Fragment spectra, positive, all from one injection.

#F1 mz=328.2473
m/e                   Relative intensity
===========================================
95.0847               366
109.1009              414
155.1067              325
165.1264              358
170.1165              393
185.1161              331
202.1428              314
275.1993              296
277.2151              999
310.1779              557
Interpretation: Tentative composition C18H34NO4+. Estimated probability 0.57. Observed at 243 s.
Peak formulas, by exact mass: m/z 95.0847 C7H11+ | m/z 109.1009 C8H13+ | m/z 155.1067 C9H15O2+ | m/z 165.1264 C11H17O+ | m/z 170.1165 C9H16NO2+ | m/z 185.1161 C10H17O3+ | m/z 202.1428 C10H20NO3+ | m/z 275.1993 C18H27O2+ (loss of 2 H2O + NH3)

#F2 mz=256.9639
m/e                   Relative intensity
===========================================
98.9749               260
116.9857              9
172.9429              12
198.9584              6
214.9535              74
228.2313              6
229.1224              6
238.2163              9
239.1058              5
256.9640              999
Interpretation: Reads as inorganic or metal-containing ion. Estimated probability 0.80. Observed at 244 s.

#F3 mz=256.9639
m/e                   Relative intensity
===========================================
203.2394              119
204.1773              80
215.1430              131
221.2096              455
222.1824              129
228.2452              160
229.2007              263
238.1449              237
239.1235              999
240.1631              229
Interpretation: Reads as inorganic or metal-containing ion. A better scan would help confirm this. Estimated probability 0.78. Observed at 244 s.

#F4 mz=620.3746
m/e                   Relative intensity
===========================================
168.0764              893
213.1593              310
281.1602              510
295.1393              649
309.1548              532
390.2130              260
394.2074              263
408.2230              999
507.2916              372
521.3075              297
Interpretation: Formula: undetermined. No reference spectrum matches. Observed at 245 s.

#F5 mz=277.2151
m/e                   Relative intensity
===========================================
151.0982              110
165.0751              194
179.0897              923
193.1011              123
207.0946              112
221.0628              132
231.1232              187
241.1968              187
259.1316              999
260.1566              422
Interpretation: Ion formula C18H29O2+; adduct and structure open. A better scan would help confirm this. Some main peaks are unassigned, so the spectrum may be mixed. Observed at 246 s.

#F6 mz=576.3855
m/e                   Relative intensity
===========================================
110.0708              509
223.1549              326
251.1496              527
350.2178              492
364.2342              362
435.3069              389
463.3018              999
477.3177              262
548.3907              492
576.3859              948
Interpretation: Likely formula C29H49N7O5 ([M+H]+, ion C29H50N7O5+). Class: Carboxylic acids and derivatives. Estimated probability 0.88. Observed at 247 s.
Peak formulas, by exact mass: m/z 110.0708 C5H8N3+ | m/z 223.1549 C11H19N4O+ | m/z 251.1496 C12H19N4O2+ | m/z 350.2178 C17H28N5O3+ | m/z 364.2342 C18H30N5O3+ | m/z 463.3018 C23H39N6O4+ | m/z 477.3177 C24H41N6O4+ (loss of C5H9NO) | m/z 548.3907 C28H50N7O4+ (loss of CO) | m/z 576.3859 precursor

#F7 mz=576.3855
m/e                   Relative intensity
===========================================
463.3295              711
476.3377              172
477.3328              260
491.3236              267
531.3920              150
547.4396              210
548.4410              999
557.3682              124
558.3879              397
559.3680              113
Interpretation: Tentative composition C29H50N7O5+. A better scan would help confirm this. Observed at 247 s.

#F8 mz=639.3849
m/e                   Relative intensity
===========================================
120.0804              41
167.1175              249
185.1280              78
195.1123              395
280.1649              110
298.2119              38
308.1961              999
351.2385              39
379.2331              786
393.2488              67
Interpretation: Tentative composition C34H51N6O6+. Class: Carboxylic acids and derivatives. Estimated probability 0.82. Observed at 250 s.
Peak formulas, by exact mass: m/z 120.0804 C8H10N+ | m/z 167.1175 C9H15N2O+ | m/z 185.1280 C9H17N2O2+ | m/z 195.1123 C10H15N2O2+ | m/z 280.1649 C14H22N3O3+ | m/z 308.1961 C16H26N3O3+ | m/z 379.2331 C19H31N4O4+ | m/z 393.2488 C20H33N4O4+

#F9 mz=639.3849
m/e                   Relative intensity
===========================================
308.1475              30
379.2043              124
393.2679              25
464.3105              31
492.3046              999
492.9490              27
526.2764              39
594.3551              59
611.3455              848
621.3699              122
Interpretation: Tentative composition C34H51N6O6+. A better scan would help confirm this. Observed at 250 s.

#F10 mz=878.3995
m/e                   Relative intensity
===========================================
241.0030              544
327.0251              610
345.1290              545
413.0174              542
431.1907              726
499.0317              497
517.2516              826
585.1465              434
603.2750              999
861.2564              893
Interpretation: Tentative composition C40H64NO20+. Another ion of the same compound would help confirm this. Observed at 254 s.

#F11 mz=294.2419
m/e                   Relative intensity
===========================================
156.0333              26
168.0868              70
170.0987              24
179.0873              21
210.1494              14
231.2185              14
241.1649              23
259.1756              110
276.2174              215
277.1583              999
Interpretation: Ion formula C18H32NO2+; adduct and structure open. A better scan would help confirm this. Some main peaks are unassigned, so the spectrum may be mixed. Observed at 254 s.

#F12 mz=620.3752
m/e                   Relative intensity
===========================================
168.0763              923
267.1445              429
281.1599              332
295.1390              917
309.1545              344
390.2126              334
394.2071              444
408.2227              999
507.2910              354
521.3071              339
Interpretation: By mass alone: 168.0763 C7H10N3O2+. Formula: undetermined. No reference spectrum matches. Observed at 254 s.

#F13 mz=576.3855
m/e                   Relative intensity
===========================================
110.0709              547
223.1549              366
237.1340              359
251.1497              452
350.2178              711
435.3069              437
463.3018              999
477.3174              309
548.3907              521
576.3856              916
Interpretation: Likely formula C29H49N7O5 ([M+H]+, ion C29H50N7O5+). Class: Carboxylic acids and derivatives. Estimated probability 0.88. Observed at 255 s.
Peak formulas, by exact mass: m/z 110.0709 C5H8N3+ | m/z 223.1549 C11H19N4O+ | m/z 237.1340 C11H17N4O2+ | m/z 251.1497 C12H19N4O2+ | m/z 350.2178 C17H28N5O3+ | m/z 435.3069 C22H39N6O3+ | m/z 463.3018 C23H39N6O4+ | m/z 477.3174 C24H41N6O4+ (loss of C5H9NO) | m/z 548.3907 C28H50N7O4+ (loss of CO) | m/z 576.3856 precursor

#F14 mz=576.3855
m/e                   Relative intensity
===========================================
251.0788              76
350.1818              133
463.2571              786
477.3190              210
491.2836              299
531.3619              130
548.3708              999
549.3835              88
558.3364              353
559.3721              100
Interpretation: Tentative composition C29H50N7O5+. A better scan would help confirm this. Observed at 256 s.

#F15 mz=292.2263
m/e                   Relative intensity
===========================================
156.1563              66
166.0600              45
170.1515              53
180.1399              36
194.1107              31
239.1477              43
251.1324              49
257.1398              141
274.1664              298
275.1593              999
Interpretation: Tentative composition C18H30NO2+. Some main peaks are unassigned, so the spectrum may be mixed. Observed at 258 s.

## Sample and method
Source given for the study: soil microbial community
Acquired on: LTQ Orbitrap Velos Pro
Time: 20 min after wet-up
Method: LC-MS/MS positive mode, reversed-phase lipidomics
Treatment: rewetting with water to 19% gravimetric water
Material: arid grassland soil
Study: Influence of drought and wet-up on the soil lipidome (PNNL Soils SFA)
